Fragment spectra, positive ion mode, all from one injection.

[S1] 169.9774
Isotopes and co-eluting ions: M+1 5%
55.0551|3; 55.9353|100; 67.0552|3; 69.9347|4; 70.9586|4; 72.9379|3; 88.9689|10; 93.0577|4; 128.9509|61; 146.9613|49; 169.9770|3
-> Reads as inorganic or metal-containing ion. Retention time: 219 s. CE 60.

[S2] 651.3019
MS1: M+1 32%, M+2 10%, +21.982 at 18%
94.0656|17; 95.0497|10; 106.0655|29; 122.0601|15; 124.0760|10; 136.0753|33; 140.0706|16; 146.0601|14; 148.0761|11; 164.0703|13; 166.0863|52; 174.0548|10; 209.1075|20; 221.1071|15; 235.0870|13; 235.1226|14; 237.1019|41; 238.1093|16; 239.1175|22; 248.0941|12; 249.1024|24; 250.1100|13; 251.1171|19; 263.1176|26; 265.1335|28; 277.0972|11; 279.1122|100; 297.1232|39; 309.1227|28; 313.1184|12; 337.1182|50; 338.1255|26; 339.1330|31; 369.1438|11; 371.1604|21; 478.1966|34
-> Low-mass fragments fit 124.0760 C7H10NO+, 122.0601 C7H8NO+, 106.0655 C7H8N+, 95.0497 C6H7O+, 94.0656 C6H8N+. No confident formula. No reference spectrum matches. Retention time: 221 s. CE 60.

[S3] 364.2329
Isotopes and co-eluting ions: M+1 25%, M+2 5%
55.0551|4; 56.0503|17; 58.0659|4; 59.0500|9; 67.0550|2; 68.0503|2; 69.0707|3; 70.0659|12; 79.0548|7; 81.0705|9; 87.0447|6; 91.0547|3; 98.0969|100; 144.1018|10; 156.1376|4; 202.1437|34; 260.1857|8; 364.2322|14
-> Ion C17H34NO7+, likely [M+H]+ of C17H33NO7; structure open. Likely class: Carboxylic acids and derivatives. Retention time: 221 s. CE 60.
Assigned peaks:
  364.2322 = C17H34NO7+ precursor
  202.1437 = C10H20NO3+
  144.1018 = C7H14NO2+
  98.0969 = C6H12N+
  87.0447 = C4H7O2+
  81.0705 = C6H9+
  79.0548 = C6H7+
  70.0659 = C4H8N+
  59.0500 = C3H7O+
  58.0659 = C3H8N+
  56.0503 = C3H6N+
  55.0551 = C4H7+

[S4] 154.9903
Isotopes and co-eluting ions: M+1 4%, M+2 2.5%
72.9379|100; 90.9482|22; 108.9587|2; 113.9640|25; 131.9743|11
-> Reads as inorganic or metal-containing ion. Retention time: 223 s. CE 60.

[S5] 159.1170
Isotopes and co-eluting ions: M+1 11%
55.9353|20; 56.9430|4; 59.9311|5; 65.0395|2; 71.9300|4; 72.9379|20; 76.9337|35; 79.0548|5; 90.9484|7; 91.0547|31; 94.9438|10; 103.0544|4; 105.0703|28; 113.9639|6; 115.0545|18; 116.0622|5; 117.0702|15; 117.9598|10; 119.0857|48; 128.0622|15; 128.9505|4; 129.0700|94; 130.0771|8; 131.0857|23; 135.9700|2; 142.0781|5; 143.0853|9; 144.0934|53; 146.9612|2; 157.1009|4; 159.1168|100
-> Ion formula probably C12H15+. Retention time: 223 s. CE 60.
Assigned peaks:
  159.1168 = C12H15+ precursor
  144.0934 = C11H12+•
  143.0853 = C11H11+ loss of CH4
  131.0857 = C10H11+ loss of C2H4
  129.0700 = C10H9+ loss of C2H6
  119.0857 = C9H11+ loss of C3H4
  117.0702 = C9H9+ loss of C3H6
  115.0545 = C9H7+ loss of C3H8
  105.0703 = C8H9+ loss of C4H6
  103.0544 = C8H7+ loss of C4H8
  91.0547 = C7H7+ loss of C5H8
  79.0548 = C6H7+ loss of C6H8

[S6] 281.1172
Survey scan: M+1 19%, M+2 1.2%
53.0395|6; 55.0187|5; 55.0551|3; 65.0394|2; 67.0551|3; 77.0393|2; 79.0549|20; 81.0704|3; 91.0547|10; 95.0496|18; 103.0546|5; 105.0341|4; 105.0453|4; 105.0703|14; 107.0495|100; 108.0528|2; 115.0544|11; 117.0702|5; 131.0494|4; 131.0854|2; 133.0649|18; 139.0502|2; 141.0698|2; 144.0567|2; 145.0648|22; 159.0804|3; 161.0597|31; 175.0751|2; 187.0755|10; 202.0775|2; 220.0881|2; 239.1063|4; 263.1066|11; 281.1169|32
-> Ion C18H17O3+, likely [M+H]+ of C18H16O3; structure open. Retention time: 225 s. CE 60.
Assigned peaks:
  281.1169 = C18H17O3+ precursor
  187.0755 = C12H11O2+ loss of C6H6O
  161.0597 = C10H9O2+
  145.0648 = C10H9O+
  133.0649 = C9H9O+
  117.0702 = C9H9+
  115.0544 = C9H7+
  107.0495 = C7H7O+
  105.0703 = C8H9+
  103.0546 = C8H7+
  95.0496 = C6H7O+
  91.0547 = C7H7+
  79.0549 = C6H7+
  55.0187 = C3H3O+
  53.0395 = C4H5+

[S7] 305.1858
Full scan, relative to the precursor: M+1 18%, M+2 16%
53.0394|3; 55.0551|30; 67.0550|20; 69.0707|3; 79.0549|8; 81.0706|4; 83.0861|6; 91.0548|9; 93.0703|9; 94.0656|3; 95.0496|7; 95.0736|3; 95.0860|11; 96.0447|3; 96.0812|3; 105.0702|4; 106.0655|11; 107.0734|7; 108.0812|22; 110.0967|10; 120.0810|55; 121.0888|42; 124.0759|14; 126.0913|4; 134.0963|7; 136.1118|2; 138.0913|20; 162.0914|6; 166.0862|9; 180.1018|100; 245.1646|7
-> Ion formula probably C17H25N2O3+. Retention time: 225 s. CE 60.
Assigned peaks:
  180.1018 = C10H14NO2+
  166.0862 = C9H12NO2+
  162.0914 = C10H12NO+
  138.0913 = C8H12NO+
  134.0963 = C9H12N+
  126.0913 = C7H12NO+
  124.0759 = C7H10NO+
  121.0888 = C8H11N+•
  120.0810 = C8H10N+
  110.0967 = C7H12N+
  108.0812 = C7H10N+
  106.0655 = C7H8N+
  105.0702 = C8H9+
  95.0860 = C7H11+
  95.0496 = C6H7O+
  93.0703 = C7H9+
  91.0548 = C7H7+
  83.0861 = C6H11+
  81.0706 = C6H9+
  79.0549 = C6H7+
  67.0550 = C5H7+
  55.0551 = C4H7+

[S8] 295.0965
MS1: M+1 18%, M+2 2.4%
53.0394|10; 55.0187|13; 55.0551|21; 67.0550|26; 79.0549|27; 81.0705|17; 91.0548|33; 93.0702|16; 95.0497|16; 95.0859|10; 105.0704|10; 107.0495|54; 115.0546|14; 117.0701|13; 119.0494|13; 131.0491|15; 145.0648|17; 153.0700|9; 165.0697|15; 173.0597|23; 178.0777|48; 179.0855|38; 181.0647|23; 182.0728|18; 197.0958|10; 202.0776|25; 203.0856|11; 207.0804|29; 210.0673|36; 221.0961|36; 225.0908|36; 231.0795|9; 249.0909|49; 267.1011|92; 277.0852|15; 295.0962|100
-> Ion formula C18H15O4+; adduct and structure open. Retention time: 227 s. CE 60.
Assigned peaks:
  295.0962 = C18H15O4+ precursor
  221.0961 = C16H13O+ loss of C2H2O3
  207.0804 = C15H11O+ loss of C3H4O3
  203.0856 = C16H11+ loss of C2H4O4
  202.0776 = C16H10+•
  182.0728 = C13H10O+•
  181.0647 = C13H9O+
  179.0855 = C14H11+
  178.0777 = C14H10+•
  173.0597 = C11H9O2+
  165.0697 = C13H9+
  153.0700 = C12H9+
  145.0648 = C10H9O+
  131.0491 = C9H7O+
  119.0494 = C8H7O+
  117.0701 = C9H9+
  115.0546 = C9H7+
  107.0495 = C7H7O+
  105.0704 = C8H9+
  95.0497 = C6H7O+
  93.0702 = C7H9+
  91.0548 = C7H7+
  81.0705 = C6H9+
  79.0549 = C6H7+
  67.0550 = C5H7+
  55.0551 = C4H7+
  55.0187 = C3H3O+
  53.0394 = C4H5+

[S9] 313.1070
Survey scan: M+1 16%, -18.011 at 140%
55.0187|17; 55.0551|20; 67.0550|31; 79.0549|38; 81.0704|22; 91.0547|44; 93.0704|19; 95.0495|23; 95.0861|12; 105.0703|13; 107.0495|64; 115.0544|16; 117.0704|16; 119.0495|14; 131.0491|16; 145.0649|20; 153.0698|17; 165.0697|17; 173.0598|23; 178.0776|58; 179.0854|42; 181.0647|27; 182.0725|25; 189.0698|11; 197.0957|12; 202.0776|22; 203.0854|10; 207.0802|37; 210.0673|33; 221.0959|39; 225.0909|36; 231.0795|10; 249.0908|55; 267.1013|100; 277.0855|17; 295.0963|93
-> Ion formula C18H17O5+; adduct and structure open. Retention time: 227 s. CE 60.
Assigned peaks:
  203.0854 = C16H11+
  202.0776 = C16H10+•
  189.0698 = C15H9+
  182.0725 = C13H10O+•
  181.0647 = C13H9O+
  179.0854 = C14H11+
  178.0776 = C14H10+•
  173.0598 = C11H9O2+
  165.0697 = C13H9+
  153.0698 = C12H9+
  145.0649 = C10H9O+
  131.0491 = C9H7O+
  119.0495 = C8H7O+
  117.0704 = C9H9+
  115.0544 = C9H7+
  107.0495 = C7H7O+
  105.0703 = C8H9+
  95.0861 = C7H11+
  95.0495 = C6H7O+
  93.0704 = C7H9+
  91.0547 = C7H7+
  81.0704 = C6H9+
  79.0549 = C6H7+
  67.0550 = C5H7+
  55.0551 = C4H7+
  55.0187 = C3H3O+

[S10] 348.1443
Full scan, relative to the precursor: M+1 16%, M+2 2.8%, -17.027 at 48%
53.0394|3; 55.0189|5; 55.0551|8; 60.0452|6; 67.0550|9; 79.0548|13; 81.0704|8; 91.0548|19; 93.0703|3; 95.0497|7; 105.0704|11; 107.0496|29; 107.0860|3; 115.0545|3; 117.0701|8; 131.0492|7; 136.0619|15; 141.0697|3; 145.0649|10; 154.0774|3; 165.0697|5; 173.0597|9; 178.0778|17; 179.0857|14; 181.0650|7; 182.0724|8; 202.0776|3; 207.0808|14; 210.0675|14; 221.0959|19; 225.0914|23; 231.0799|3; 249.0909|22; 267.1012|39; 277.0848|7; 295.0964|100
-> Ion C18H22NO6+, likely [M+NH4]+ of C18H18O6; structure open. Retention time: 227 s. CE 60.

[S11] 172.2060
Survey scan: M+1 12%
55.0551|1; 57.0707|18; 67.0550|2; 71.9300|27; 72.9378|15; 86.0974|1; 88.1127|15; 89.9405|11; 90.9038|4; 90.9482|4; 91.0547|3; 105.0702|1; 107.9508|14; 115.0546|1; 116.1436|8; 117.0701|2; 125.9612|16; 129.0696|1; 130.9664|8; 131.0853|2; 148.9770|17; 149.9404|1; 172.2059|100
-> Ion formula probably C11H26N+. Retention time: 229 s. CE 60.

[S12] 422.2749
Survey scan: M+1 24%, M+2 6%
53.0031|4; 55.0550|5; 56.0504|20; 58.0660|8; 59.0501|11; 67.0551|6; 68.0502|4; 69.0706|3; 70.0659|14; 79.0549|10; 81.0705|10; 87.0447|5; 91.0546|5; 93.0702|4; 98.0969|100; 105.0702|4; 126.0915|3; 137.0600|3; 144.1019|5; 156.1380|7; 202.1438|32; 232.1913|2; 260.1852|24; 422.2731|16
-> Low-mass fragments fit 98.0969 C6H12N+, 91.0546 C7H7+, 87.0447 C4H7O2+, 81.0705 C6H9+, 79.0549 C6H7+, 70.0659 C4H8N+. No confident formula. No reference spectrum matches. Retention time: 229 s. CE 60.

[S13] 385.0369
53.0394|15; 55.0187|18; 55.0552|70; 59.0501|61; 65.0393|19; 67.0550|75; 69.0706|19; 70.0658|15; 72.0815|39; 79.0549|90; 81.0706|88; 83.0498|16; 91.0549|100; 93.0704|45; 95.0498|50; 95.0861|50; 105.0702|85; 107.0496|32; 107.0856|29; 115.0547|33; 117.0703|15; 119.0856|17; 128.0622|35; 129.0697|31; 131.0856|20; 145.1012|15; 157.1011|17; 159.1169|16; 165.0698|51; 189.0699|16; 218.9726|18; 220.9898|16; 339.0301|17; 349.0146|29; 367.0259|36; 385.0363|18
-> Low-mass fragments fit 131.0856 C10H11+, 119.0856 C9H11+, 117.0703 C9H9+, 115.0547 C9H7+, 107.0856 C8H11+, 107.0496 C7H7O+, 105.0702 C8H9+, 95.0861 C7H11+, 95.0498 C6H7O+, 93.0704 C7H9+, 91.0549 C7H7+, 83.0498 C5H7O+, 81.0706 C6H9+, 79.0549 C6H7+, 72.0815 C4H10N+, 70.0658 C4H8N+, 69.0706 C5H9+, 67.0550 C5H7+, 65.0393 C5H5+. Candidate ion formulas, none certain: C11H17N2O9S2+ (score 0.44, explains 77%); C10H13N2O14+ (score 0.23, explains 76%). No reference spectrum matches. The spectrum may be mixed. Retention time: 231 s. CE 60.

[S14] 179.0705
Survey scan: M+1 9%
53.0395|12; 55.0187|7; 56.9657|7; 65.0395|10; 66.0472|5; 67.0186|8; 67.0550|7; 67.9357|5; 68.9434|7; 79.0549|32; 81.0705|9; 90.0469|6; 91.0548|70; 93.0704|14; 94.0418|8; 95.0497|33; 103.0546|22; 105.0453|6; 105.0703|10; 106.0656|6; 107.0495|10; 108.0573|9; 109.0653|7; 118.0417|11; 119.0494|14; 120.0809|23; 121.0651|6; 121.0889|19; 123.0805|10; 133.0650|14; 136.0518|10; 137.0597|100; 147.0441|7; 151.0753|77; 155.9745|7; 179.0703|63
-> Precursor loses CO to 151.0753, C2H2O to 137.0597, CH2O2 to 133.0650, C3H2O3 to 93.0704. Low-mass fragments fit 133.0650 C9H9O+, 123.0805 C8H11O+, 121.0651 C8H9O+, 109.0653 C7H9O+, 107.0495 C7H7O+, 106.0656 C7H8N+, 105.0703 C8H9+, 105.0453 C6H5N2+, 103.0546 C8H7+, 95.0497 C6H7O+, 93.0704 C7H9+, 91.0548 C7H7+, 81.0705 C6H9+, 79.0549 C6H7+, 67.0550 C5H7+, 67.0186 C4H3O+. No confident formula. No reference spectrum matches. Retention time: 231 s. CE 60.

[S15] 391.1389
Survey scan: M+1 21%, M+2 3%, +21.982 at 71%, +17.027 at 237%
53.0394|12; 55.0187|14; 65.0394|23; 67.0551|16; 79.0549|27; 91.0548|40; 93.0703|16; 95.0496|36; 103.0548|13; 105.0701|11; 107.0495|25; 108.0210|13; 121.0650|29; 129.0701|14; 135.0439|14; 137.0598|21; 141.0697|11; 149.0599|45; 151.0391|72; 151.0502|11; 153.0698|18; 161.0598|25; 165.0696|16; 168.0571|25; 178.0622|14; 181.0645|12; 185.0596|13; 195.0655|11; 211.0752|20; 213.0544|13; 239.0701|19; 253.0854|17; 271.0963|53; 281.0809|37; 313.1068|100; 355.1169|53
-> Ion formula probably C20H23O8+. Retention time: 233 s. CE 60.
Assigned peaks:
  195.0655 = C10H11O4+
  185.0596 = C12H9O2+
  168.0571 = C12H8O+•
  165.0696 = C13H9+
  161.0598 = C10H9O2+
  153.0698 = C12H9+
  151.0391 = C8H7O3+
  149.0599 = C9H9O2+
  141.0697 = C11H9+
  137.0598 = C8H9O2+
  135.0439 = C8H7O2+
  129.0701 = C10H9+
  121.0650 = C8H9O+
  108.0210 = C6H4O2+•
  107.0495 = C7H7O+
  105.0701 = C8H9+
  103.0548 = C8H7+
  95.0496 = C6H7O+
  93.0703 = C7H9+
  91.0548 = C7H7+
  79.0549 = C6H7+
  67.0551 = C5H7+
  65.0394 = C5H5+
  55.0187 = C3H3O+
  53.0394 = C4H5+

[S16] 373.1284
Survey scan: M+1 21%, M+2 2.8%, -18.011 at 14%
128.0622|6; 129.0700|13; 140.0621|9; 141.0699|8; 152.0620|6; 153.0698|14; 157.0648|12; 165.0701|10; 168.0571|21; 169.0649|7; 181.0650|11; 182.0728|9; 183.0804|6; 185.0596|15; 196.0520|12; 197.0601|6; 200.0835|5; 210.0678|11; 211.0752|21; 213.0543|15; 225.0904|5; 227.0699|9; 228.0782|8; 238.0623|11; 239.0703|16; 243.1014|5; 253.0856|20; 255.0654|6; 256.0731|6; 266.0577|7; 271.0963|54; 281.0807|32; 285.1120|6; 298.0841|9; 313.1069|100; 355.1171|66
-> Ion formula probably C20H21O7+. This ion alone may not settle the call. Retention time: 233 s. CE 60.

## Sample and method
Species: Rattus norvegicus
MS platform: Thermo Q Exactive Orbitrap
Sample: health: CCl4-induced liver fibrosis; dose: 100 mg/kg body weight; time: 2 weeks; material: feces; sample source: Sily
Study: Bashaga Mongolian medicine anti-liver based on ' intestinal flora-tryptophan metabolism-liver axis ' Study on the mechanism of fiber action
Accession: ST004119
